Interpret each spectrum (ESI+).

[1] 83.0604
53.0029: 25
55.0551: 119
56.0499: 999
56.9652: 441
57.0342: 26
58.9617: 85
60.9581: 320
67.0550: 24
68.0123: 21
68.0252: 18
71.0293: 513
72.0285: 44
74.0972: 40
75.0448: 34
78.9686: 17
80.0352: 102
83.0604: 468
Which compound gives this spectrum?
The ion is C4H7N2+. This scan alone may not settle the call. Retention 4.4 min.

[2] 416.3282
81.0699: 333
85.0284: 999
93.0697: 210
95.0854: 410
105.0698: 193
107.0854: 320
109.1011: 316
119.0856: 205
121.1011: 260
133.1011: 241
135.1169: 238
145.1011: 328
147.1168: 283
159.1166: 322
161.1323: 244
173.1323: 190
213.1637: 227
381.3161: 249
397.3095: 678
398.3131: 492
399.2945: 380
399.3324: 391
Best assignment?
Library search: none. No formula scored well. By mass alone: 173.1323 C13H17+, 161.1323 C12H17+, 159.1166 C12H15+, 147.1168 C11H15+, 145.1011 C11H13+, 135.1169 C10H15+, 133.1011 C10H13+, 121.1011 C9H13+, 119.0856 C9H11+, 109.1011 C8H13+, 107.0854 C8H11+, 105.0698 C8H9+, 95.0854 C7H11+, 93.0697 C7H9+, 85.0284 C4H5O2+, 81.0699 C6H9+. Retention 4.4 min.

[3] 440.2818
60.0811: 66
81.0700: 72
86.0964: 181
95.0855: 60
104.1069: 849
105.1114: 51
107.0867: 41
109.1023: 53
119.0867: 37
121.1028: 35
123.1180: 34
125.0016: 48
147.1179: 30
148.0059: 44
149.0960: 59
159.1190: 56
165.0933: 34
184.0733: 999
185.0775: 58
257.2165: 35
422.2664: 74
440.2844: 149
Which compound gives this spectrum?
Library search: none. No formula scored well. By mass alone: 104.1069 C5H14NO+, 95.0855 C7H11+, 86.0964 C5H12N+, 81.0700 C6H9+, 60.0811 C3H10N+. Retention 4.5 min.

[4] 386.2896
55.0546: 45 "C4H7+"
60.0811: 221 "C3H10N+"
67.0545: 138 "C5H7+"
69.0701: 43 "C5H9+"
81.0699: 227 "C6H9+"
83.0855: 257 "C6H11+"
85.0284: 208 "C4H5O2+"
95.0854: 722 "C7H11+"
96.0887: 58
97.1011: 84 "C7H13+"
109.1011: 623 "C8H13+"
110.1044: 62
123.1168: 116 "C9H15+"
126.0219: 43
144.1019: 63 "C7H14NO2+"
145.0495: 44 "C6H9O4+"
165.1636: 208 "C12H21+"
183.1743: 247 "C12H23O+"
263.1997: 51
327.2158: 44 "C18H31O5+"
369.2418: 73
386.2896: 999 "C21H40NO5+ precursor"
What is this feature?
Ion formula probably C21H40NO5+. Retention 4.5 min.

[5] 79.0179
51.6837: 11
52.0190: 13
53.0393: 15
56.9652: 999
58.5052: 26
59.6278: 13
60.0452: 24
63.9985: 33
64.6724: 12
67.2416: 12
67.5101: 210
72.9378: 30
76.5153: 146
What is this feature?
Ion formula probably C5H3O+. May be an in-source fragment. Some main peaks are unassigned, so the spectrum may be mixed. Retention 4.5 min.

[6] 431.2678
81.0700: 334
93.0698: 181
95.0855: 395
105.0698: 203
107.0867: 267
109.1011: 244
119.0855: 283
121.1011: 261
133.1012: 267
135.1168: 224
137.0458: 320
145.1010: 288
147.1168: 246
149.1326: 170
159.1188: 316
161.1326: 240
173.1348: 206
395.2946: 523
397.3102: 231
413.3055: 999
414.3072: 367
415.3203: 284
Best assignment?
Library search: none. No formula scored well. By mass alone: 161.1326 C12H17+, 149.1326 C11H17+, 147.1168 C11H15+, 145.1010 C11H13+, 135.1168 C10H15+, 133.1012 C10H13+, 121.1011 C9H13+, 119.0855 C9H11+, 109.1011 C8H13+, 105.0698 C8H9+, 95.0855 C7H11+, 93.0698 C7H9+, 81.0700 C6H9+. Retention 4.5 min.

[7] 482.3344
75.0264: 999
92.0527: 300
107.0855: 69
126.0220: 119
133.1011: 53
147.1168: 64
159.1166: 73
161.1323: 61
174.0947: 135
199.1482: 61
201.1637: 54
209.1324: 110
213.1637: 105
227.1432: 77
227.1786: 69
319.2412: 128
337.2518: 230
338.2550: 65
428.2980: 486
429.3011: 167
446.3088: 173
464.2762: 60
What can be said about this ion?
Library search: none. No formula scored well. By mass alone: 161.1323 C12H17+, 159.1166 C12H15+, 147.1168 C11H15+, 133.1011 C10H13+, 107.0855 C8H11+. Retention 4.5 min.

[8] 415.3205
81.0700: 162 "C6H9+"
85.0284: 417 "C4H5O2+"
95.0854: 187 "C7H11+"
97.1011: 106 "C7H13+"
105.0698: 109 "C8H9+"
107.0855: 164 "C8H11+"
109.1012: 145 "C8H13+"
119.0855: 125 "C9H11+"
121.1012: 124 "C9H13+"
133.1012: 111 "C10H13+"
135.1168: 106 "C10H15+"
145.1012: 147 "C11H13+"
147.1169: 143 "C11H15+"
159.1167: 172 "C12H15+"
161.1322: 127 "C12H17+"
213.1639: 155 "C16H21+"
227.1791: 105 "C17H23+"
241.1947: 112 "C18H25+"
255.2099: 132 "C19H27+"
397.3099: 999 "C27H41O2+"
398.3133: 359
415.3204: 238 "C27H43O3+ precursor"
What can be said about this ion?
Likely trihydroxycholestanoic acid, CC(CCCC(C)C1CCC2C3C(O)CC4CC(O)CCC4(C)C3CC(O)C12C)C(=O)O or a close isomer (C27H46O5, [M+H-2H2O]+). Retention 4.5 min.
Possible structures for C27H46O5 [M+H-2H2O]+ (probability): trihydroxycholestanoic acid, CC(CCCC(C)C1CCC2C3C(O)CC4CC(O)CCC4(C)C3CC(O)C12C)C(=O)O: 0.21; CC(CCCC(C)C1CC(O)C2C3C(O)CC4CC(O)CCC4(C)C3CCC12C)C(=O)O: 0.06; CCC1C(O)C2C(CC(O)C3(C)C(C(C)CC(C)C(=O)O)CCC23)C2(C)CCC(O)CC12: 0.04; not listed: 0.69

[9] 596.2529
124.0757: 59 "C7H10NO+"
126.0220: 125 "C2H8NO3S+"
161.1326: 15
180.1018: 999 "C10H14NO2+"
181.1053: 225
182.1077: 28
199.1480: 19
201.1639: 20
208.0638: 37
209.1325: 30
213.1637: 18
227.1429: 25
303.1692: 201
304.1725: 88
305.1801: 33
319.2411: 34
337.2518: 65 "C24H33O+"
338.2551: 16
462.2668: 87 "C22H40NO9+"
463.2706: 29
464.2829: 98 "C22H42NO9+"
465.2865: 18
Identity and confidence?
Ion formula probably C26H46NO10S2+. Retention 4.5 min.

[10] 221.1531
58.0655: 138
79.0550: 106 "C6H7+"
81.0700: 193 "C6H9+"
93.0698: 224 "C7H9+"
95.0855: 155 "C7H11+"
105.0698: 145 "C8H9+"
107.0854: 494 "C8H11+"
109.0660: 93
119.0492: 141 "C8H7O+"
119.0856: 183 "C9H11+"
121.1012: 120 "C9H13+"
149.0231: 118
159.1168: 160 "C12H15+"
161.1323: 999 "C12H17+"
162.1360: 160
163.0390: 123
175.1481: 172 "C13H19+"
176.1458: 90
178.1228: 115
185.1326: 236 "C14H17+"
203.1432: 342 "C14H19O+"
221.1534: 597 "C14H21O2+ precursor"
Identity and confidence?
Ion C14H21O2+, likely [M+H]+ of C14H20O2; structure open. Retention 4.5 min.

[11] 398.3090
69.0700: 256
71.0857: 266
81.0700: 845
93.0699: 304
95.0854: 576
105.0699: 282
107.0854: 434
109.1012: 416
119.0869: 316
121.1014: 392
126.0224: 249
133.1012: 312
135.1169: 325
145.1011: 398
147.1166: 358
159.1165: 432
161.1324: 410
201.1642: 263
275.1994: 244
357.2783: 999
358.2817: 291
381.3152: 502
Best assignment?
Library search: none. No formula scored well. By mass alone: 161.1324 C12H17+, 159.1165 C12H15+, 147.1166 C11H15+, 145.1011 C11H13+, 135.1169 C10H15+, 133.1012 C10H13+, 121.1014 C9H13+, 109.1012 C8H13+, 107.0854 C8H11+, 105.0699 C8H9+, 95.0854 C7H11+, 93.0699 C7H9+, 81.0700 C6H9+, 71.0857 C5H11+, 69.0700 C5H9+. Retention 4.5 min.

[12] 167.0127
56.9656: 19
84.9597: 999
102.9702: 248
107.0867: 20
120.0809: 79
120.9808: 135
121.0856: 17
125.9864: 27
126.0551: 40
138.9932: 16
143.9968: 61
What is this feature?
Likely inorganic or metal-containing ion. Retention 4.6 min.

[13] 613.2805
126.0220: 441 "C2H8NO3S+"
146.0577: 83
199.1483: 104 "C15H19+"
202.0839: 664
208.0636: 141 "C7H14NO4S+"
209.1325: 154
213.1640: 76 "C16H21+"
227.1431: 143 "C16H19O+"
227.1826: 78 "C14H27S+"
313.1511: 818
319.2409: 230
320.2443: 65
325.1514: 299 "C14H29O4S2+"
337.2516: 487
338.2554: 138
462.2669: 999 "C22H40NO9+"
463.2706: 329
464.2705: 79
480.2780: 353 "C22H42NO10+"
481.2802: 111
498.2879: 160
516.3004: 74 "C26H46NO7S+"
Identity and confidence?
Tentatively 3-Sulfocholyltaurine, CC(CCC(=O)NCCS(=O)(=O)O)C1CCC2C3C(O)CC4CC(OS(=O)(=O)O)CCC4(C)C3CC(O)C12C or a related isomer (C26H45NO10S2, [M+NH4]+). Retention 4.6 min.
Possible structures for C26H45NO10S2 [M+NH4]+ (probability): 3-Sulfocholyltaurine, CC(CCC(=O)NCCS(=O)(=O)O)C1CCC2C3C(O)CC4CC(OS(=O)(=O)O)CCC4(C)C3CC(O)C12C: 0.16; CC(CCC(=O)NCCS(=O)(=O)O)C1CCC2C3C(OS(=O)(=O)O)CC4CC(O)CCC4(C)C3CC(O)C12C: 0.04; not listed: 0.80

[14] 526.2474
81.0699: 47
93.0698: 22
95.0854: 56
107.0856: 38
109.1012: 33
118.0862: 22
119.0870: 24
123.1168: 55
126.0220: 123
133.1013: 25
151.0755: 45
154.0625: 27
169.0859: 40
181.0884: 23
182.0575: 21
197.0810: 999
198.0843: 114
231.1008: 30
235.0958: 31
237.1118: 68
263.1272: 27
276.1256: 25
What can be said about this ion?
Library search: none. No formula scored well. By mass alone: 123.1168 C9H15+, 95.0854 C7H11+. Retention 4.6 min.

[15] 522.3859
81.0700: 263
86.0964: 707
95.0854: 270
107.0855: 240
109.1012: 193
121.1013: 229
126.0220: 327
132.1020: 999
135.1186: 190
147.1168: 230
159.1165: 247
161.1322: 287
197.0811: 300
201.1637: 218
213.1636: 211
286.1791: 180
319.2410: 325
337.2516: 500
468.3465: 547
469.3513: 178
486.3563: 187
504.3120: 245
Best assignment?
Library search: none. No formula scored well. By mass alone: 161.1322 C12H17+, 159.1165 C12H15+, 147.1168 C11H15+, 121.1013 C9H13+, 109.1012 C8H13+, 107.0855 C8H11+, 95.0854 C7H11+, 86.0964 C5H12N+, 81.0700 C6H9+. Retention 4.6 min.

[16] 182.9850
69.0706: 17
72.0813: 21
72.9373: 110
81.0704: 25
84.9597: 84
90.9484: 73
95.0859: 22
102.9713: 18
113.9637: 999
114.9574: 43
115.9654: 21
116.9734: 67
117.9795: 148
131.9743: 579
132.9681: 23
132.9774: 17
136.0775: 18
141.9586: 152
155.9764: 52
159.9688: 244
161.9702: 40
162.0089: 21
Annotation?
Likely inorganic or metal-containing ion. Retention 4.6 min.

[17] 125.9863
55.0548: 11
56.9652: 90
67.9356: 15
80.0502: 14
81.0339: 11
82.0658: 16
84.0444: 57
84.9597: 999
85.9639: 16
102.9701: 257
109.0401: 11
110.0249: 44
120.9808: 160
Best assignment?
Reads as calcium adduct ion (CaC3H4NO2+). Retention 4.6 min.

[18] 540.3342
81.0699: 279 "C6H9+"
86.0965: 251 "C5H12N+"
95.0854: 345 "C7H11+"
104.1069: 245 "C5H14NO+"
107.0855: 234 "C8H11+"
109.1010: 269 "C8H13+"
121.1012: 250 "C9H13+"
126.0221: 339 "C2H8NO3S+"
132.1019: 280 "C6H14NO2+"
135.1184: 223
147.1170: 242 "C11H15+"
149.1323: 216 "C11H17+"
159.1165: 332 "C12H15+"
161.1323: 417 "C12H17+"
175.1480: 311 "C13H19+"
184.0733: 276 "C9H12O4+•"
201.1639: 488 "C15H21+"
215.1797: 206 "C16H23+"
351.3042: 234 "C26H39+"
379.2992: 517 "C27H39O+"
504.3138: 999 "C29H46NO4S+"
505.3168: 391
What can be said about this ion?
The ion is C29H50NO6S+. Class: Steroids and steroid derivatives. This scan alone may not settle the call. Retention 4.7 min.

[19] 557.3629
81.0699: 178 "C6H9+"
85.0284: 304 "C4H5O2+"
95.0854: 242 "C7H11+"
107.0856: 158 "C8H11+"
120.0808: 440 "C8H10N+"
121.1011: 166 "C9H13+"
126.0220: 263 "C2H8NO3S+"
133.1011: 165 "C10H13+"
135.1168: 190 "C10H15+"
147.1168: 250 "C11H15+"
149.1341: 152
159.1170: 221 "C12H15+"
161.1327: 222 "C12H17+"
166.0860: 636 "C9H12NO2+"
173.1326: 169 "C13H17+"
175.1503: 182
201.1636: 381 "C15H21+"
337.2516: 205 "C16H37N2O3S+"
379.2992: 295
504.3140: 999 "C29H46NO4S+"
505.3160: 318
506.3288: 404
What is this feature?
Ion C29H53N2O6S+, likely [M+NH4]+ of C29H49NO6S; structure open. Class: Steroids and steroid derivatives. Retention 4.7 min.

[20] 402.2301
67.0544: 173 "C5H7+"
79.0543: 89 "C6H7+"
81.0699: 238 "C6H9+"
83.0855: 64 "C6H11+"
91.0541: 66 "C7H7+"
93.0698: 181 "C7H9+"
95.0854: 207 "C7H11+"
107.0854: 134 "C8H11+"
109.1011: 115 "C8H13+"
119.0855: 74 "C9H11+"
121.1011: 279 "C9H13+"
126.0219: 631 "C2H8NO3S+"
133.1012: 88 "C10H13+"
135.1168: 239 "C10H15+"
147.1167: 80 "C11H15+"
149.1324: 98 "C11H17+"
159.1166: 69 "C12H15+"
249.2205: 96 "C17H29O+"
259.2048: 78 "C18H27O+"
277.2152: 999 "C18H29O2+"
278.2186: 227
402.2304: 188 "C20H36NO5S+ precursor"
What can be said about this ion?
Tentatively the lipid FA 18:3;O amide of taurine (C20H35NO5S, [M+H]+). Retention 4.7 min.

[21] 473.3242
81.0700: 319 "C6H9+"
95.0853: 498 "C7H11+"
107.0854: 302 "C8H11+"
109.1010: 518 "C8H13+"
119.0853: 336 "C9H11+"
121.1026: 339
135.1168: 354 "C10H15+"
149.0961: 999 "C10H13O+"
149.1324: 302 "C11H17+"
159.1167: 373 "C12H15+"
161.1327: 392 "C12H17+"
173.1326: 380 "C13H17+"
179.0704: 337 "C10H11O3+"
185.1352: 426
187.1508: 432
199.1480: 293 "C15H19+"
217.1585: 317 "C15H21O+"
233.1535: 315 "C15H21O2+"
409.3098: 379 "C28H41O2+"
427.3214: 336 "C28H43O3+"
447.2419: 719
455.3145: 301 "C29H43O4+"
Identity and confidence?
Ion C29H45O5+, likely [M+H]+ of C29H44O5; structure open. Retention 4.7 min.

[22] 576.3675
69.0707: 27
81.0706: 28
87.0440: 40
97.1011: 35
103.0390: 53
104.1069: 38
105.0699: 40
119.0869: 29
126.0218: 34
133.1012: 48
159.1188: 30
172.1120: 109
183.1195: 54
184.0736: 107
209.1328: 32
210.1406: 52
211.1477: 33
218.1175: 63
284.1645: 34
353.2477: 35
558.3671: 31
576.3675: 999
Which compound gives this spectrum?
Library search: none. No formula scored well. By mass alone: 172.1120 C12H14N+, 133.1012 C10H13+, 105.0699 C8H9+, 104.1069 C5H14NO+, 103.0390 C4H7O3+, 97.1011 C7H13+, 87.0440 C4H7O2+, 81.0706 C6H9+, 69.0707 C5H9+. Retention 4.7 min.

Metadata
Species: Mus musculus
Acquired on: Q-Exactive
Preparation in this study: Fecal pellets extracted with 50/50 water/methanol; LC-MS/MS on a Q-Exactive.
Cage: 11
Latitude and longitude as deposited: 32.84 N, 117.26 W
Dose: 4 weeks
Material: feces
Treatment: room air control
Genotype: LDLR knockout
Extract: 50/50 water/methanol
Time: collection 6
Setting: On counter
Medium: high-fat diet
Project: Mouse Fecal Metabolites
